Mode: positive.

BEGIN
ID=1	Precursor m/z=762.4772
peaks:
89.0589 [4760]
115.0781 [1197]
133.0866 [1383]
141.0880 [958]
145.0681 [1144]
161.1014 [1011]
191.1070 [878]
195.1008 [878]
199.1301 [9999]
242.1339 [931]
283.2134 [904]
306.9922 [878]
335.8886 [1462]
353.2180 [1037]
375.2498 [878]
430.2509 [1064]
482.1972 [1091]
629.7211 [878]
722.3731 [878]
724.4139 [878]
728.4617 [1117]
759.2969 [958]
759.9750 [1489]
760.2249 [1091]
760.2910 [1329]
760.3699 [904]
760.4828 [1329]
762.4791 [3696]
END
By mass alone: 89.0589 C4H9O2+. Commonly read as 89.0589 (polyethylene glycol unit), though other structures fit. Observed at 257 s.

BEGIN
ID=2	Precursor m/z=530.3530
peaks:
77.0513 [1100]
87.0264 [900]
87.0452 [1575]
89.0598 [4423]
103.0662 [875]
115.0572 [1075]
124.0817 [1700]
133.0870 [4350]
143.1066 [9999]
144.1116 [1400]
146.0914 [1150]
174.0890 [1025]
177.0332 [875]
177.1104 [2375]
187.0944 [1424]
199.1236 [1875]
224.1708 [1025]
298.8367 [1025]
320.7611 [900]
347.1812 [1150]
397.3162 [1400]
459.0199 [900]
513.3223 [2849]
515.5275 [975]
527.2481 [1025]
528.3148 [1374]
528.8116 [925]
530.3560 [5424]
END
The ion is C24H52NO11+. This scan alone may not settle the call. Observed at 258 s.

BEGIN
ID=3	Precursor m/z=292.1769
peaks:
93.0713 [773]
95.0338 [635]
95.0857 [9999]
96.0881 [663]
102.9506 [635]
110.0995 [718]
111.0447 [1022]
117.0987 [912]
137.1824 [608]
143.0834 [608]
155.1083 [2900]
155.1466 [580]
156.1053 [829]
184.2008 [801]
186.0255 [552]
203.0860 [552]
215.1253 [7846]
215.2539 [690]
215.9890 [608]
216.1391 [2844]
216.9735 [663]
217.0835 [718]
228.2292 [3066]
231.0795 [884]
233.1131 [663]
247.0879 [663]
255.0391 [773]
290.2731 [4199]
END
Ion formula probably C13H26NO6+. This scan alone may not settle the call. Much of the strong signal is not assigned to this ion. Observed at 258 s.

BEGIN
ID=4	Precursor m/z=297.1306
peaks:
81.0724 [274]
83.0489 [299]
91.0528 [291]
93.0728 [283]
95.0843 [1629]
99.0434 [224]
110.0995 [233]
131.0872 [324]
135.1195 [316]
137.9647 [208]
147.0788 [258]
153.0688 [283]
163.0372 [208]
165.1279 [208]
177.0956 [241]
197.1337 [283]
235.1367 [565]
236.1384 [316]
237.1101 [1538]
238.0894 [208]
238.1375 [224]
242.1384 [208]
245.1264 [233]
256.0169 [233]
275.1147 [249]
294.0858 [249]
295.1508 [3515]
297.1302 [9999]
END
Ion C13H22NaO6+, likely [M+Na]+ of C13H22O6; structure open. Observed at 259 s.

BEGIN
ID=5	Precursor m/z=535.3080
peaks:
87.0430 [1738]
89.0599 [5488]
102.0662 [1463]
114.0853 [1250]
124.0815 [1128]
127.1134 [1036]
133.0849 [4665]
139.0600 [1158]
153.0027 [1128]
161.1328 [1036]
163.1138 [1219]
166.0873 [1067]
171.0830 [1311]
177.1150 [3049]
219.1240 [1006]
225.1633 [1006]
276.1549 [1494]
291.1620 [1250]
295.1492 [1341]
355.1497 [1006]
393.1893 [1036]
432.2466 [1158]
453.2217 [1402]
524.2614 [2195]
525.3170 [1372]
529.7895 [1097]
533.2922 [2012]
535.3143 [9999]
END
By mass alone: 161.1328 C12H17+, 89.0599 C4H9O2+, 87.0430 C4H7O2+. Commonly read as 89.0599 (polyethylene glycol unit), though other structures fit. Observed at 260 s.

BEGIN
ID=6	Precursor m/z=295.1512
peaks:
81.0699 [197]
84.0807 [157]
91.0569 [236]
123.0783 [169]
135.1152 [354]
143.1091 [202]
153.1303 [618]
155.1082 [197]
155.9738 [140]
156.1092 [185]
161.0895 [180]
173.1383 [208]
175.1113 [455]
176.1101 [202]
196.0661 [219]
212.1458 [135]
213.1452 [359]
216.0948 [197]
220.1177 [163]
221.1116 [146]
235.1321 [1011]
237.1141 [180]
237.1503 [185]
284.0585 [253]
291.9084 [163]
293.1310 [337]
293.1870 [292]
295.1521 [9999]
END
Losses from the precursor: C2H5NO2 to 220.1177. By mass alone: 173.1383 C7H17N4O+, 84.0807 C5H10N+, 81.0699 C6H9+. Commonly read as 84.0807 (lysine or pipecolate immonium), though other structures fit. Observed at 260 s.

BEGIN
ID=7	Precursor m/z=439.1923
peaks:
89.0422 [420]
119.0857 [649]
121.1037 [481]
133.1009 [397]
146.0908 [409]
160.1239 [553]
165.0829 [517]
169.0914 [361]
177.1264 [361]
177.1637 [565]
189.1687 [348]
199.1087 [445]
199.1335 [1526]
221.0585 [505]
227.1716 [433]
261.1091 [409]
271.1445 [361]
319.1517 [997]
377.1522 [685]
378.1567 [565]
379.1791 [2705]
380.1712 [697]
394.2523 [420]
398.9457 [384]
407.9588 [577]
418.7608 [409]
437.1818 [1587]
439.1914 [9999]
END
Ion formula probably C20H32NaO9+. This scan alone may not settle the call. Observed at 260 s.

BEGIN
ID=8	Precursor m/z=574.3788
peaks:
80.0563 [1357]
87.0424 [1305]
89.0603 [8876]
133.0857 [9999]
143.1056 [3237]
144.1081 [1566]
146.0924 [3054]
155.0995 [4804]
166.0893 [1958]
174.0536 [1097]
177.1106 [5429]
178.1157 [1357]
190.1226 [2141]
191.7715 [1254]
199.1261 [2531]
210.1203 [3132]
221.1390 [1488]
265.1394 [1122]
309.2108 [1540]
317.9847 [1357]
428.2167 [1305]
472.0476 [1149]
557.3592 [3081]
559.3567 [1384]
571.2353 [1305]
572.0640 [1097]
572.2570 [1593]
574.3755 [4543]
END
Ion formula probably C26H56NO12+. Observed at 261 s.

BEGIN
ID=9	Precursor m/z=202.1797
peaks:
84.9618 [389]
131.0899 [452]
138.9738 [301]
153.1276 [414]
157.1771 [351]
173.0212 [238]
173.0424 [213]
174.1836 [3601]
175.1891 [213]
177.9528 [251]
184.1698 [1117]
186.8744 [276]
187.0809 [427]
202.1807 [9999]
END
Ion C11H24NO2+, likely [M+H]+ of C11H23NO2; structure open. Observed at 262 s.

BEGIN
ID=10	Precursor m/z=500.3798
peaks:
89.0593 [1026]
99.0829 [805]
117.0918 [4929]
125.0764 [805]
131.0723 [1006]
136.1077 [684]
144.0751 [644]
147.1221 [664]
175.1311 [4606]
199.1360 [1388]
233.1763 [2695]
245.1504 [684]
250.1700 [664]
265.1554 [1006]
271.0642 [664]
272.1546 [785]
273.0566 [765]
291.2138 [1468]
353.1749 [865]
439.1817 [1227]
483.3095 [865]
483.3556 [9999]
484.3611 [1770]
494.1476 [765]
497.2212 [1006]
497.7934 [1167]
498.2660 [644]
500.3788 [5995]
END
Ion formula probably C24H54NO9+. Observed at 264 s.

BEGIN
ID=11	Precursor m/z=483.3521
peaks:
87.0452 [570]
115.0732 [950]
117.0908 [9999] [C6H13O2+]
135.0839 [627]
135.1000 [931]
139.1056 [627]
140.0673 [608]
144.0751 [703]
147.1194 [665]
151.1517 [703]
161.1249 [798]
175.0911 [817]
175.1328 [4677] [C9H19O3+]
176.1345 [1463]
185.1382 [875]
195.1428 [837]
199.1305 [912]
199.1560 [589]
203.1459 [665]
225.0679 [627]
233.1767 [2585]
235.1795 [627]
283.1108 [703]
309.2254 [817] [C15H33O6+ (loss of C9H18O3)]
324.1234 [589]
408.2833 [589]
426.2906 [1008]
441.0861 [1064]
END
[M+H]+ of C24H50O9, probably PPG (8), CC(O)COC(C)COC(C)COC(C)COC(C)COC(C)COC(C)COC(C)CO. Class: Organooxygen compounds. (p = 0.83). Observed at 265 s.
Possible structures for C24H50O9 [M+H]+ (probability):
PPG (8), CC(O)COC(C)COC(C)COC(C)COC(C)COC(C)COC(C)COC(C)CO, p=0.83
CC(O)COC(C)COC(C)COC(C)COCC(C)OCC(C)OCC(C)OCC(C)O, p=0.05
other, p=0.12

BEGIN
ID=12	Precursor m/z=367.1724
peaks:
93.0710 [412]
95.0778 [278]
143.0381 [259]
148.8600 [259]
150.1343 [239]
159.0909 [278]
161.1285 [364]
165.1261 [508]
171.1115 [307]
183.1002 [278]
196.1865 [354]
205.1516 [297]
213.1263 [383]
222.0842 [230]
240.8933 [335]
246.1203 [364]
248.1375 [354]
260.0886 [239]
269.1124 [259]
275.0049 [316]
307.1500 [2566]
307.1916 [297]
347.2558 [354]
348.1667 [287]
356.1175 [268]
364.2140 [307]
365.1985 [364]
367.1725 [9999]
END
Ion formula probably C17H28NaO7+. Observed at 265 s.

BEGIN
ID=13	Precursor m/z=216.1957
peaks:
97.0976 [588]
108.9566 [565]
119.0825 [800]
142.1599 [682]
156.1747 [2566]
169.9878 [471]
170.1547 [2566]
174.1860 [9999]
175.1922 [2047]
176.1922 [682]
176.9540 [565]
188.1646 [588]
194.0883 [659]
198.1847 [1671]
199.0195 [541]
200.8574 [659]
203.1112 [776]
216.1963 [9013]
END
The ion is C12H26NO2+. This scan alone may not settle the call. Observed at 270 s.

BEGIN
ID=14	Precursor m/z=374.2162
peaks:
109.0630 [530]
118.0834 [587]
119.0840 [2026]
121.0669 [644]
121.0980 [682]
129.0615 [568]
133.1022 [1761]
137.0980 [568]
149.0157 [587]
157.1022 [568]
159.1150 [2954]
161.1325 [587] [C12H17+]
177.1260 [9999] [C12H17O+ (loss of C6H15NO6)]
178.1356 [1231] [C12H18O+•]
180.1452 [511]
224.1683 [814]
237.1474 [2500] [C14H21O3+ (loss of C4H11NO4)]
238.1476 [909]
259.0134 [549]
289.1810 [511]
292.7760 [682]
297.1672 [6513] [C16H25O5+ (loss of C2H7NO2)]
298.0340 [606]
298.1724 [833]
299.1808 [606]
347.9902 [757]
356.1525 [814]
357.2139 [1004] [C18H31NO6+•]
END
The ion is C18H32NO7+. This scan alone may not settle the call. (p = 0.95). Observed at 272 s.

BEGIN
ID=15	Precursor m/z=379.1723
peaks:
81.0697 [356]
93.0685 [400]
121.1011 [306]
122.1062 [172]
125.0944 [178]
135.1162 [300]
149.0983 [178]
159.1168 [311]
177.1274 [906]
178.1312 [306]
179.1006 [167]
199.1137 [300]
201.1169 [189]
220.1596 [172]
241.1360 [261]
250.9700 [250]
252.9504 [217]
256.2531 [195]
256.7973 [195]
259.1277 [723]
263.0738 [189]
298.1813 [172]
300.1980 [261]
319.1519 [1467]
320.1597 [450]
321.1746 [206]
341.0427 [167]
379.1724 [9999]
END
Ion formula probably C18H28NaO7+. Observed at 272 s.

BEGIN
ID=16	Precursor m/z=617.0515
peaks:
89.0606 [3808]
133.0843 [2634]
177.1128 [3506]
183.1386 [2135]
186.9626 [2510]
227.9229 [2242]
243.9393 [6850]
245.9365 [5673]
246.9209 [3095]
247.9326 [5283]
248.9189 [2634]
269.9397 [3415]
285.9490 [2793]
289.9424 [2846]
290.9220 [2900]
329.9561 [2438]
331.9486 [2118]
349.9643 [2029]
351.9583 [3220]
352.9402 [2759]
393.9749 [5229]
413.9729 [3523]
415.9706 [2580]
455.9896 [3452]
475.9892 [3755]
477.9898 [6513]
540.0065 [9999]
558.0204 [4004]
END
Likely inorganic or metal-containing ion. This scan alone may not settle the call. (p = 0.63). Observed at 273 s.

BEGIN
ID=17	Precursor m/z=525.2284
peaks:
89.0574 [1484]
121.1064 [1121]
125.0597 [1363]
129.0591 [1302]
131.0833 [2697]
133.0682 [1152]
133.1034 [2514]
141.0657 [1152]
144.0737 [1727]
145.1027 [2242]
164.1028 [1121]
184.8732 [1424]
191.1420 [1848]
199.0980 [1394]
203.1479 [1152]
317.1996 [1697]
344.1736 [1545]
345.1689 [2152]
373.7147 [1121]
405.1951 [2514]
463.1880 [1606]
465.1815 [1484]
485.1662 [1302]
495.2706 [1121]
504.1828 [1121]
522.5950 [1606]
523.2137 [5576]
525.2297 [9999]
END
Ion formula probably C24H38NaO11+. This scan alone may not settle the call. Observed at 274 s.

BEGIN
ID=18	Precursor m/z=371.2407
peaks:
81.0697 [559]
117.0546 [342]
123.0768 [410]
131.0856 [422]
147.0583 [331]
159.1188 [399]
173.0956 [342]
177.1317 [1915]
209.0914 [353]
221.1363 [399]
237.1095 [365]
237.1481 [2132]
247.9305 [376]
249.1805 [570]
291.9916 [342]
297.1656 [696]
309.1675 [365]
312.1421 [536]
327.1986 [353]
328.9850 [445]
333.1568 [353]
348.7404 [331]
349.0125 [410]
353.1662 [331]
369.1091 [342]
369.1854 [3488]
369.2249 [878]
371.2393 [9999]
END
By mass alone: 131.0856 C10H11+, 117.0546 C5H9O3+, 81.0697 C6H9+. Observed at 275 s.

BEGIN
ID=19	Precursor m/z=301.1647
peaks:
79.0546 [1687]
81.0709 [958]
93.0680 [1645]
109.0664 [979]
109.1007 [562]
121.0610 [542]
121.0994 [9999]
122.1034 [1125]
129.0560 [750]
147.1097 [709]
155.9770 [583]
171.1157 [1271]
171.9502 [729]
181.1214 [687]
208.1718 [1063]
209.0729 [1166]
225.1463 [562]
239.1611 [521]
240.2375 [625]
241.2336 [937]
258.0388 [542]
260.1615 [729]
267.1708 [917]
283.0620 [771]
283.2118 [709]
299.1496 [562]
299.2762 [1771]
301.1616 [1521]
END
Ion formula probably C15H25O6+. This scan alone may not settle the call. Much of the strong signal is not assigned to this ion. Observed at 277 s.

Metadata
Sample origin: Homo sapiens
Acquired on: maXis
Preparation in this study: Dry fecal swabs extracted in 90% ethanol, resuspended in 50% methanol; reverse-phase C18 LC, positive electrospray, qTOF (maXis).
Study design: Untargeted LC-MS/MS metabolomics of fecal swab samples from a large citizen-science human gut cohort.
Material: feces
Extract: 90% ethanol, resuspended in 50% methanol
Project: AmericanGut3K dataset
